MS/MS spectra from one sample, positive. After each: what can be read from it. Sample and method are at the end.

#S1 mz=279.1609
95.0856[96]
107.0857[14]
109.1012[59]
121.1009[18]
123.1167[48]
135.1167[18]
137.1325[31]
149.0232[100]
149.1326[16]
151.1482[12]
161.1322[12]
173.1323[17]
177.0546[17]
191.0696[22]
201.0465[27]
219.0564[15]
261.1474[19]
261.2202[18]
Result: By mass alone: 173.1323 C13H17+, 161.1322 C12H17+, 151.1482 C11H19+, 149.1326 C11H17+, 137.1325 C10H17+, 135.1167 C10H15+, 123.1167 C9H15+, 121.1009 C9H13+, 109.1012 C8H13+, 107.0857 C8H11+, 95.0856 C7H11+. No formula scored well. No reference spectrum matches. Retention 8.4 min.

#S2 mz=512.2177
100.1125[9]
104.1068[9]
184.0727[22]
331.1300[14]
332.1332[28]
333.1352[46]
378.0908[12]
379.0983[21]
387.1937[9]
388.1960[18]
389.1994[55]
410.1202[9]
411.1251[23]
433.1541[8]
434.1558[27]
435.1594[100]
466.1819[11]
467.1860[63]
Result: By mass alone: 104.1068 C5H14NO+, 100.1125 C6H14N+. No formula scored well. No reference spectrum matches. Retention 8.6 min.

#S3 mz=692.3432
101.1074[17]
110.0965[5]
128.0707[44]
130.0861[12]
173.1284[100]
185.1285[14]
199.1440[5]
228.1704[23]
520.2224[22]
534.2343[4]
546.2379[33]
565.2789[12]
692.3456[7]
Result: By mass alone: 173.1284 C8H17N2O2+, 130.0861 C6H12NO2+, 128.0707 C6H10NO2+, 101.1074 C5H13N2+. No formula scored well. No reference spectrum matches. Retention 8.8 min.

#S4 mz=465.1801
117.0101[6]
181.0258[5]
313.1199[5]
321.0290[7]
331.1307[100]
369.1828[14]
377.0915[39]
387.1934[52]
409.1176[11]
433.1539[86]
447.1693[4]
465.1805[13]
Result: Mass differences fit CH4O to 433.1539, C4H8 to 409.1176. Ranked ion formulas (unconfirmed): C20H35O8P2+ (score 0.57, explains 100%). The first would be C20H34O8P2 as [M+H]+. If C20H35O8P2+: assigned ions: 447.1693 C20H33O7P2+, 433.1539 C19H31O7P2+, 409.1176 C16H27O8P2+, 377.0915 C15H23O7P2+, 369.1828 C19H30O5P+, 321.0290 C11H15O7P2+, 313.1199 C15H22O5P+, 181.0258 C5H10O5P+. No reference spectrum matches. Retention 8.9 min.

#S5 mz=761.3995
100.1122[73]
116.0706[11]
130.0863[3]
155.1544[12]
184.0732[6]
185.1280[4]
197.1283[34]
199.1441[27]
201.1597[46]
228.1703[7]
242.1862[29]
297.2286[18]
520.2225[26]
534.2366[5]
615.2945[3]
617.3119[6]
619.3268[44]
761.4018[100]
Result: By mass alone: 155.1544 C9H19N2+, 116.0706 C5H10NO2+, 100.1122 C6H14N+. No formula scored well. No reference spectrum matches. Retention 9.0 min.

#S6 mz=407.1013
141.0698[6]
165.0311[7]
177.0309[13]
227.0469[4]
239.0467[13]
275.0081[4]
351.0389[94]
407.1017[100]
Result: Ion formula probably C16H25O8P2+. Retention 9.1 min.
Possible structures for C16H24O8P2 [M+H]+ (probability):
COP1(=O)OCC2(CO1)COP(=O)(Oc1ccc(C(C)(C)C)cc1)OC2 (in silico) (0.14)
something else (0.86)
Peaks:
407.1017 precursor
351.0389 C12H17O8P2+
275.0081 C6H13O8P2+
239.0467 C11H12O4P+
227.0469 C10H12O4P+
177.0309 C6H10O4P+
165.0311 C5H10O4P+
141.0698 C11H9+

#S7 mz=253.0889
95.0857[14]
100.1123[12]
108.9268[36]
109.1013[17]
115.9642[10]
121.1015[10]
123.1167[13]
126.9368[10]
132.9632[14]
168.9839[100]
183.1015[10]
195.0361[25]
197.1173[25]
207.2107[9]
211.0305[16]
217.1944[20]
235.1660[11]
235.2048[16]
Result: By mass alone: 123.1167 C9H15+, 121.1015 C9H13+, 109.1013 C8H13+, 95.0857 C7H11+. No formula scored well. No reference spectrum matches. Retention 9.3 min.

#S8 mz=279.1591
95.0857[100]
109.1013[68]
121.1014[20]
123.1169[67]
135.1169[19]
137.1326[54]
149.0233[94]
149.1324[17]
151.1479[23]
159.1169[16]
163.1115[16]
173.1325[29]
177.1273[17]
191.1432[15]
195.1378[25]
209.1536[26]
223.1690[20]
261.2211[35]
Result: Likely formula C16H22O4 ([M+H]+, ion C16H23O4+). Retention 9.4 min.
Possible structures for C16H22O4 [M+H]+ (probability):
Dibutyl phthalate, CCCCOC(=O)c1ccccc1C(=O)OCCCC (0.30)
Diisobutyl phthalate, CC(C)COC(=O)c1ccccc1C(=O)OCC(C)C (0.10)
MEHP, CCCCC(CC)COC(=O)c1ccccc1C(=O)O (0.04)
something else (0.56)
Peaks:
223.1690 C14H23O2+
209.1536 C13H21O2+
195.1378 C12H19O2+
191.1432 C13H19O+
177.1273 C12H17O+
173.1325 C13H17+
163.1115 C11H15O+
159.1169 C12H15+
151.1479 C11H19+
149.1324 C11H17+
149.0233 C8H5O3+
137.1326 C10H17+
135.1169 C10H15+
123.1169 C9H15+
121.1014 C9H13+
109.1013 C8H13+
95.0857 C7H11+

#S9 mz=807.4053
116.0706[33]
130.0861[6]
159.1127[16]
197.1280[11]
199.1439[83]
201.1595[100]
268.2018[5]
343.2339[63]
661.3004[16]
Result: By mass alone: 159.1127 C7H15N2O2+, 130.0861 C6H12NO2+, 116.0706 C5H10NO2+. No formula scored well. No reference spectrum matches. Retention 9.6 min.

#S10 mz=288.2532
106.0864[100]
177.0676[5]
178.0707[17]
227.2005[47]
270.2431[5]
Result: [M+H]+ of C16H33NO3; probably Lauryl diethanolamide, CCCCCCCCCCCC(=O)N(CCO)CCO or a near isomer. Retention 9.7 min.
Possible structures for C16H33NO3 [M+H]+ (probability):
Lauryl diethanolamide, CCCCCCCCCCCC(=O)N(CCO)CCO (0.43)
something else (0.57)
Peaks:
270.2431 C16H32NO2+
227.2005 C14H27O2+
106.0864 C4H12NO2+

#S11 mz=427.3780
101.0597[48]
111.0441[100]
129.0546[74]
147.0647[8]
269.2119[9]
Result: Likely formula C26H50O4 ([M+H]+, ion C26H51O4+). Retention 10.0 min.
Possible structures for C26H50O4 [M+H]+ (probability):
bis(8-methylnonyl) hexanedioate, CC(C)CCCCCCCOC(=O)CCCCC(=O)OCCCCCCCC(C)C (0.21)
didecyl hexanedioate, CCCCCCCCCCOC(=O)CCCCC(=O)OCCCCCCCCCC (0.08)
bis(5-methyl-2-propan-2-ylhexyl) hexanedioate, CC(C)CCC(COC(=O)CCCCC(=O)OCC(CCC(C)C)C(C)C)C(C)C (0.03)
something else (0.68)
Peaks:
269.2119 C16H29O3+
147.0647 C6H11O4+
129.0546 C6H9O3+
111.0441 C6H7O2+
101.0597 C5H9O2+

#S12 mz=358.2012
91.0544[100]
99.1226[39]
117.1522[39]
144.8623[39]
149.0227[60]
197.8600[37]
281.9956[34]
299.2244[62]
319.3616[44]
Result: Ion formula probably C21H28NO4+. Retention 10.1 min.

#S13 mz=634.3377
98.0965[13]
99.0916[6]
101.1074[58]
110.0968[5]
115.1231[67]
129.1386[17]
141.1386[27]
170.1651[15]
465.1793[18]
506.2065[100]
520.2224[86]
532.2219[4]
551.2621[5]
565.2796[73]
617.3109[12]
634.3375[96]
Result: Mass differences fit NH3 to 617.3109. By mass alone: 170.1651 C9H20N3+, 141.1386 C8H17N2+, 129.1386 C7H17N2+, 115.1231 C6H15N2+, 101.1074 C5H13N2+, 99.0916 C5H11N2+, 98.0965 C6H12N+. Ranked ion formulas (unconfirmed): C38H44N5O4+ (score 0.23, explains 95%). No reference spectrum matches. Retention 10.4 min.

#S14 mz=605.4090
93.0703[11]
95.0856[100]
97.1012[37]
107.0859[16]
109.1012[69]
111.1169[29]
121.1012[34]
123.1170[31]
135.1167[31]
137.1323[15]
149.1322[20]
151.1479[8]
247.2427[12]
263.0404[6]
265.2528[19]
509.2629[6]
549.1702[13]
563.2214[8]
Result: By mass alone: 151.1479 C11H19+, 149.1322 C11H17+, 137.1323 C10H17+, 135.1167 C10H15+, 123.1170 C9H15+, 121.1012 C9H13+, 111.1169 C8H15+, 109.1012 C8H13+, 107.0859 C8H11+, 97.1012 C7H13+, 95.0856 C7H11+, 93.0703 C7H9+. Ranked ion formulas (unconfirmed): C41H53N2O2+ (score 0.08, explains 85%). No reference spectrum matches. Retention 10.7 min.

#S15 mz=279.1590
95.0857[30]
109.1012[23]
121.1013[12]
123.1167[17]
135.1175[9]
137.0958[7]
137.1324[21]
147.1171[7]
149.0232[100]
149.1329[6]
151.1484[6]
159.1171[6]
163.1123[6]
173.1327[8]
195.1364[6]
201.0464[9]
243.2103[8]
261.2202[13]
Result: Likely formula C16H22O4 ([M+H]+, ion C16H23O4+). Likely class: Benzene and substituted derivatives. Retention 11.0 min.
Possible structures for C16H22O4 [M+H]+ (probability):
Dibutyl phthalate, CCCCOC(=O)c1ccccc1C(=O)OCCCC (0.30)
Diisobutyl phthalate, CC(C)COC(=O)c1ccccc1C(=O)OCC(C)C (0.10)
MEHP, CCCCC(CC)COC(=O)c1ccccc1C(=O)O (0.04)
something else (0.56)
Peaks:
173.1327 C13H17+
163.1123 C11H15O+
159.1171 C12H15+
151.1484 C11H19+
149.1329 C11H17+
149.0232 C8H5O3+
147.1171 C11H15+
137.1324 C10H17+
137.0958 C9H13O+
135.1175 C10H15+
123.1167 C9H15+
121.1013 C9H13+
109.1012 C8H13+
95.0857 C7H11+

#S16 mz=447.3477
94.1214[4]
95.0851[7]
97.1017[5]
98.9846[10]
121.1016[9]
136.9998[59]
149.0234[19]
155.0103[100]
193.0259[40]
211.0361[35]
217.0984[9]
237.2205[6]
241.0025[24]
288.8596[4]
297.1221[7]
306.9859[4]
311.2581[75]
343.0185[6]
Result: By mass alone: 121.1016 C9H13+, 95.0851 C7H11+. No formula scored well. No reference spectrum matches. Retention 11.4 min.

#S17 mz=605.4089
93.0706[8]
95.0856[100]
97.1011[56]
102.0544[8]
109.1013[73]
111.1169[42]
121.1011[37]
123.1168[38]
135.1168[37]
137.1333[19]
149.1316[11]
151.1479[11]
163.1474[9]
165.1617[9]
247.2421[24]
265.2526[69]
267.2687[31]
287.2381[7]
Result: Ranked ion formulas (unconfirmed): C41H53N2O2+ (score 0.68, explains 81%). The first would be C41H52N2O2 as [M+H]+. If C41H53N2O2+: main product ions: 287.2381 C20H31O+, 267.2687 C18H35O+, 265.2526 C18H33O+, 247.2421 C18H31+, 163.1474 C12H19+, 151.1479 C11H19+, 149.1316 C11H17+, 137.1333 C10H17+, 135.1168 C10H15+, 123.1168 C9H15+, 121.1011 C9H13+, 111.1169 C8H15+, 109.1013 C8H13+, 102.0544 C4H8NO2+, 97.1011 C7H13+, 95.0856 C7H11+, 93.0706 C7H9+. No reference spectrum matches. Retention 11.7 min.

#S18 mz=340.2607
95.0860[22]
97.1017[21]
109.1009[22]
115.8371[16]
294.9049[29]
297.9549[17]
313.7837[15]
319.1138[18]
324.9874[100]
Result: By mass alone: 109.1009 C8H13+, 97.1017 C7H13+, 95.0860 C7H11+. No formula scored well. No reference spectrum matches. Retention 12.0 min.

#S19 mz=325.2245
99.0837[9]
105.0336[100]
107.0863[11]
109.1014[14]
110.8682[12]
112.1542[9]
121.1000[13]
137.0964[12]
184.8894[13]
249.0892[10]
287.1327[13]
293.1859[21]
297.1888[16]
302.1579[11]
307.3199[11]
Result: By mass alone: 137.0964 C9H13O+, 109.1014 C8H13+. No formula scored well. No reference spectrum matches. Retention 12.2 min.

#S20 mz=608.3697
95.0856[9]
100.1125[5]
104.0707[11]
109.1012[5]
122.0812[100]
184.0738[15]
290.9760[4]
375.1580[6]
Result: By mass alone: 122.0812 C4H12NO3+, 109.1012 C8H13+, 104.0707 C4H10NO2+, 100.1125 C6H14N+, 95.0856 C7H11+. No formula scored well. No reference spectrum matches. Retention 12.5 min.

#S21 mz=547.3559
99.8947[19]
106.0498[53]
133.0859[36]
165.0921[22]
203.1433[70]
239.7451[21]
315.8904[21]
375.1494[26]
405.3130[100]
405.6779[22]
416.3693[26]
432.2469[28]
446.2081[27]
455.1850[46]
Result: By mass alone: 133.0859 C6H13O3+, 106.0498 C3H8NO3+. Often a marker: 133.0859 (polyethylene glycol unit); isomers are possible. No formula scored well. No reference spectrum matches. Retention 12.6 min.

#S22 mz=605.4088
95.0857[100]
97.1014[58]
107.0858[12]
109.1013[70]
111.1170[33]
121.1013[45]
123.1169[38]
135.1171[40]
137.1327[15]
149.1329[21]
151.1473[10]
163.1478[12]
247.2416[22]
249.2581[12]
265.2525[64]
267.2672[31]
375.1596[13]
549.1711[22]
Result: By mass alone: 163.1478 C12H19+, 149.1329 C11H17+, 137.1327 C10H17+, 135.1171 C10H15+, 123.1169 C9H15+, 121.1013 C9H13+, 111.1170 C8H15+, 109.1013 C8H13+, 107.0858 C8H11+, 97.1014 C7H13+, 95.0857 C7H11+. No formula scored well. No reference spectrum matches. Retention 12.9 min.

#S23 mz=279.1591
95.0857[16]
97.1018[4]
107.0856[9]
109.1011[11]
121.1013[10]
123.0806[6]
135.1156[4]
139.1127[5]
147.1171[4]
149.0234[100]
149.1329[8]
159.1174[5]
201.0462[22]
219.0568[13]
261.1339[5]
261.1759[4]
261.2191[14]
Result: Likely formula C16H22O4 ([M+H]+, ion C16H23O4+). Likely class: Benzene and substituted derivatives. Retention 13.3 min.
Possible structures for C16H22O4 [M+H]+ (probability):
Dibutyl phthalate, CCCCOC(=O)c1ccccc1C(=O)OCCCC (0.09)
Diisobutyl phthalate, CC(C)COC(=O)c1ccccc1C(=O)OCC(C)C (0.04)
something else (0.87)
Peaks:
159.1174 C12H15+
149.1329 C11H17+
149.0234 C8H5O3+
147.1171 C11H15+
139.1127 C9H15O+
123.0806 C8H11O+
121.1013 C9H13+
109.1011 C8H13+
107.0856 C8H11+
97.1018 C7H13+
95.0857 C7H11+

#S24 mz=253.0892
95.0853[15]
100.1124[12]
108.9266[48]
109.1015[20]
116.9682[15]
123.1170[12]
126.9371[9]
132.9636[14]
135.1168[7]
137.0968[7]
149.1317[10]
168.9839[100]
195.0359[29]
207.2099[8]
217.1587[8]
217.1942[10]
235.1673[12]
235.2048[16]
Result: By mass alone: 137.0968 C9H13O+, 135.1168 C10H15+, 123.1170 C9H15+, 109.1015 C8H13+, 95.0853 C7H11+. No formula scored well. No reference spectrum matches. Retention 13.4 min.

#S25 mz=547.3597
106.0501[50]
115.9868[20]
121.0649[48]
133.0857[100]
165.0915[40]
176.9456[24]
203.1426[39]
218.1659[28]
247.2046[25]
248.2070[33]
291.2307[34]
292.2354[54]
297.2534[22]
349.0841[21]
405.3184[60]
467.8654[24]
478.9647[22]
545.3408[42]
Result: By mass alone: 165.0915 C10H13O2+, 121.0649 C8H9O+, 106.0501 C3H8NO3+. No formula scored well. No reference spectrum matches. Retention 13.8 min.

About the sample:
Organism or sample type: Mus musculus
Mass spectrometer: LTQ Orbitrap Velos Pro
Study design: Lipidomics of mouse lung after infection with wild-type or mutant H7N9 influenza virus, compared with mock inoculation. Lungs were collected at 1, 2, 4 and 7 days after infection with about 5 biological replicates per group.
Time: 4 days
Method: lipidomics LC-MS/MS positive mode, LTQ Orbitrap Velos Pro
Material: lung
Data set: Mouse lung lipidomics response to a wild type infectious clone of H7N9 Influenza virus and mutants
Keywords: omics, lipidomics, H7N9
